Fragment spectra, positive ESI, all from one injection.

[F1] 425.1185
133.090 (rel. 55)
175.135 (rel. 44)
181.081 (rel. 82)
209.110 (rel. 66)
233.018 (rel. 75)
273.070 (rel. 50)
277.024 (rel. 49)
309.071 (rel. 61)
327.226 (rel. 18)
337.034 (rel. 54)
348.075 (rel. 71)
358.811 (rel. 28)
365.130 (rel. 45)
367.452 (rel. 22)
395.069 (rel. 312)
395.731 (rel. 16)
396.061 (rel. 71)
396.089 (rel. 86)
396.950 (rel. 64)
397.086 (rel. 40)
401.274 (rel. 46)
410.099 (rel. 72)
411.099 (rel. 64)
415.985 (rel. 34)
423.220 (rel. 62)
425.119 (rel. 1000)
Ion C21H22NaO8+, likely [M+Na]+ of C21H22O8; structure open. Elutes at 4.8 min.

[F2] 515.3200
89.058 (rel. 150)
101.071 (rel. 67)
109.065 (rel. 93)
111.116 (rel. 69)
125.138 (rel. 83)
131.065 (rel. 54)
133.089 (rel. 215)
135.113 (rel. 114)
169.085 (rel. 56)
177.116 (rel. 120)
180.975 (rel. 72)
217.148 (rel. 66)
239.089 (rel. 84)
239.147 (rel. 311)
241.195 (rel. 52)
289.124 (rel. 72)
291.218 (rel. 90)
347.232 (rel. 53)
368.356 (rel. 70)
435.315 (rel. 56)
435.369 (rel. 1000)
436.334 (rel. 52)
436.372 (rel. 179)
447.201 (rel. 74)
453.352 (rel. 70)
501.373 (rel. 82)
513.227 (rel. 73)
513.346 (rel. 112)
Tentative composition C24H51O9S+. This scan alone may not settle the call. (p = 0.64). Elutes at 6.8 min.
Peak assignments: 435.369 C24H51O6+ (loss of SO3); 435.315 C23H47O5S+ (loss of CH4O4); 291.218 C15H31O5+; 241.195 C18H25+; 239.089 C16H15S+; 169.085 C9H13O3+; 111.116 C8H15+; 109.065 C7H9O+
Structure candidates for C24H50O9S [M+H]+, most likely first: CCCCCCCCCCCCCCOCCOCCOCCOCCOCCOS(=O)(=O)O, p=23%; CCCCCCCCCCOCCCOCCCOCCCOCCCOCCOS(=O)(=O)O, p=7%; none of these, p=70%

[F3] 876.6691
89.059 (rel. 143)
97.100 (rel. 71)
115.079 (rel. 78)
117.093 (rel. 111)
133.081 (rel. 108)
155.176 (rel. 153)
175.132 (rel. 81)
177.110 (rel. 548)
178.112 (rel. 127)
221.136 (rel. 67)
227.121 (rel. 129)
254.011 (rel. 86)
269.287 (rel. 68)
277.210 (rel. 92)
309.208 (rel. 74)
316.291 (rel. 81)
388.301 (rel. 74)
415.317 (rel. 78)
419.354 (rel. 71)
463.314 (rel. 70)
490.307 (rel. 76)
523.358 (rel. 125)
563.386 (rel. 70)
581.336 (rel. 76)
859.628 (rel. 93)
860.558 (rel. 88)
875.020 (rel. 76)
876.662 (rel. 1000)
Small ions: 97.100 C7H13+, 89.059 C4H9O2+. Often a marker: 89.059 (polyethylene glycol unit); isomers are possible. Elutes at 7.7 min.

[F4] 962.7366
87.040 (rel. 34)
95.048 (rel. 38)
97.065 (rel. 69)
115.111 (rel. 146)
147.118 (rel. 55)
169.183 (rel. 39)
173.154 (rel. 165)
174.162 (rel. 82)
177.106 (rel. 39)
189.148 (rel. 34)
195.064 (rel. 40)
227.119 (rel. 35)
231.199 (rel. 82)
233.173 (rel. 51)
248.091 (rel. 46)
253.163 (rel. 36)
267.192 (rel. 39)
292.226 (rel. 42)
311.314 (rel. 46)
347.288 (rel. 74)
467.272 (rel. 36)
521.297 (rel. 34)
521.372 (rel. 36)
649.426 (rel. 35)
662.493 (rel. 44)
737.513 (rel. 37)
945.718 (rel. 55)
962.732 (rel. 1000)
Small ions: 173.154 C10H21O2+, 147.118 C11H15+. Elutes at 7.8 min.

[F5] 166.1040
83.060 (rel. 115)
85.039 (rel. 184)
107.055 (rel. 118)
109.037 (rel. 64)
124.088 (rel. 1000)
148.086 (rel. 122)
Small ions: 83.060 C4H7N2+. Elutes at 8.7 min.

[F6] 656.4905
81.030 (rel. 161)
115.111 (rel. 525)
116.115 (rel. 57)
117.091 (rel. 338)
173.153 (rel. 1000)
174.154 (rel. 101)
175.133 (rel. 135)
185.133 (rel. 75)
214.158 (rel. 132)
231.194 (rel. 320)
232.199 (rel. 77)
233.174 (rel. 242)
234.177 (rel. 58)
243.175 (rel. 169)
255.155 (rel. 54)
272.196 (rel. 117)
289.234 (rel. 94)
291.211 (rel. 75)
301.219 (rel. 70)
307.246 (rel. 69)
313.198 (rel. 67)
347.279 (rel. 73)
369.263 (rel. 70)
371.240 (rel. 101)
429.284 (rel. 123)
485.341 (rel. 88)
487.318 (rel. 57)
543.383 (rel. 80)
Ion C33H70NO11+, likely [M+NH4]+ of C33H66O11; structure open. (p = 0.84). Elutes at 8.8 min.
Peak assignments: 347.279 C19H39O5+; 307.246 C16H35O5+; 291.211 C22H27+; 243.175 C17H23O+; 233.174 C12H25O4+; 231.194 C13H27O3+; 214.158 C15H20N+; 185.133 C14H17+; 175.133 C9H19O3+; 173.153 C10H21O2+; 117.091 C6H13O2+; 115.111 C7H15O+

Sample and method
Organism or sample type: Homo sapiens
Acquired on: maXis
Preparation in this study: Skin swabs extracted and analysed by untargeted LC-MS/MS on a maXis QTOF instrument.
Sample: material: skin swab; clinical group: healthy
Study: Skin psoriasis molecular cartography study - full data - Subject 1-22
